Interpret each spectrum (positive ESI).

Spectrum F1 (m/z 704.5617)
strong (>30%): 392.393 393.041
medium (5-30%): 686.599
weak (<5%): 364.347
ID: Best ion formula, uncertain: C39H79NO7P+. This scan alone may not settle the call. It comes off at 23.1 min.

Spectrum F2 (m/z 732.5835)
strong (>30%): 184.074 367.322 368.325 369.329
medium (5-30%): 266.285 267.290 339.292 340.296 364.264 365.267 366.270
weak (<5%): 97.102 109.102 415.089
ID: Best ion formula, uncertain: C41H81NO7P+. What was isolated is the M+2 isotope of that ion. It comes off at 23.1 min.

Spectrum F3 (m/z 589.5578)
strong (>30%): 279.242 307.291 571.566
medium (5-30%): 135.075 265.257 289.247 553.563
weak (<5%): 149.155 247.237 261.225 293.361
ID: Best ion formula, uncertain: C39H73O3+. This scan alone may not settle the call. Much of the strong signal is not assigned to this ion. It comes off at 23.2 min.

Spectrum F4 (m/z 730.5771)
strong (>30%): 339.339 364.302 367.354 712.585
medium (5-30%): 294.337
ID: Composition C41H81NO7P+; not identified further. This scan alone may not settle the call. Much of the strong signal is not assigned to this ion. It comes off at 23.2 min.

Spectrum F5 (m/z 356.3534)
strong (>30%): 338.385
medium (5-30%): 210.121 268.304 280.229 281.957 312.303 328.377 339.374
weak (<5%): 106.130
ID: Best ion formula, uncertain: C22H46NO2+. Much of the strong signal is not assigned to this ion. It comes off at 23.2 min.

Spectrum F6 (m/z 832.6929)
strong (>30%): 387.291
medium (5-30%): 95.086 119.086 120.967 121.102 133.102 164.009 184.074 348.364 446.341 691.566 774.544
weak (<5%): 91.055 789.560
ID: Low-mass fragments fit 133.102 C10H13+, 121.102 C9H13+, 119.086 C9H11+, 95.086 C7H11+. No formula scored well. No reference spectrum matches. It comes off at 23.2 min.

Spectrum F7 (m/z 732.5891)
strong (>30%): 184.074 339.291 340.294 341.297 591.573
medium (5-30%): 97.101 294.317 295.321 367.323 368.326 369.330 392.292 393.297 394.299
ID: Low-mass fragments fit 97.101 C7H13+. No formula scored well. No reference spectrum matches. It comes off at 23.3 min.

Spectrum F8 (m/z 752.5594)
strong (>30%): 120.967 164.009 [C2H8NNaO4P+] 307.301 [C21H39O+] 589.559 [C39H73O3+] 709.518 [C39H75NaO7P+ (loss of C2H5N)]
medium (5-30%): 95.086 [C7H11+] 97.065 [C6H9O+] 121.102 [C9H13+] 135.118 [C10H15+] 145.999 [C2H6NNaO3P+] 250.254 [C17H32N+] 441.240 [C21H39NaO6P+] 611.541 [C39H72NaO3+] 752.560 [C41H80NNaO7P+ (precursor)]
ID: C41H80NNaO7P+; most likely C41H80NO7P as [M+Na]+. No structure assigned. This scan alone may not settle the call. It comes off at 23.3 min.

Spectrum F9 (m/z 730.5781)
strong (>30%): 364.311 367.415 392.332 [C28H42N+]
medium (5-30%): 339.336 712.603
ID: Best ion formula, uncertain: C41H81NO7P+. It comes off at 23.4 min.

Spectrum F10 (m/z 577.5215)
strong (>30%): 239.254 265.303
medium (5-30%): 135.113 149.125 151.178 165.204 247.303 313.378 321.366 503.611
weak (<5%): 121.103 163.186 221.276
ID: Best ion formula, uncertain: C37H69O4+. Much of the strong signal is not assigned to this ion. It comes off at 23.4 min.

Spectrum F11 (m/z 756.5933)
strong (>30%): 364.267 365.321 [C20H46O3P+] 392.281 [C23H38NO4+]
medium (5-30%): 390.288 393.357 420.313 [C25H42NO4+] 712.581 738.604
weak (<5%): 337.277 367.381 713.551
ID: Best ion formula, uncertain: C43H83NO7P+. It comes off at 23.4 min.

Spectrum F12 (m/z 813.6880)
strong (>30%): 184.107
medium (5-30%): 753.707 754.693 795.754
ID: Best ion formula, uncertain: C47H94N2O6P+. This scan alone may not settle the call. Much of the strong signal is not assigned to this ion. It comes off at 23.5 min.

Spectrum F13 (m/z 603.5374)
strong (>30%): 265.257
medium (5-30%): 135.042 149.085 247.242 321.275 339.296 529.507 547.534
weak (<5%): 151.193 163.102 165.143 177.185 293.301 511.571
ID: Best ion formula, uncertain: C39H71O4+. Much of the strong signal is not assigned to this ion. It comes off at 23.5 min.

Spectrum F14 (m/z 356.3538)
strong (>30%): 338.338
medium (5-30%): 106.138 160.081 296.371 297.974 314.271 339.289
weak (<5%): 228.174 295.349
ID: Best ion formula, uncertain: C22H46NO2+. It comes off at 23.5 min.

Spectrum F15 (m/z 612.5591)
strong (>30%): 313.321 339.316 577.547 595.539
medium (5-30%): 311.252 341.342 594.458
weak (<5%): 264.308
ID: A weak lead: Cer 37:1;O4, C37H73NO5, [M+H]+. It comes off at 23.6 min.

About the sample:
Organism: Homo sapiens
Mass spectrometer: LTQ Orbitrap Velos
Time: 48 h
Strain: HEK293T
Material: cells
Treatment: viral protein N plasmid
Data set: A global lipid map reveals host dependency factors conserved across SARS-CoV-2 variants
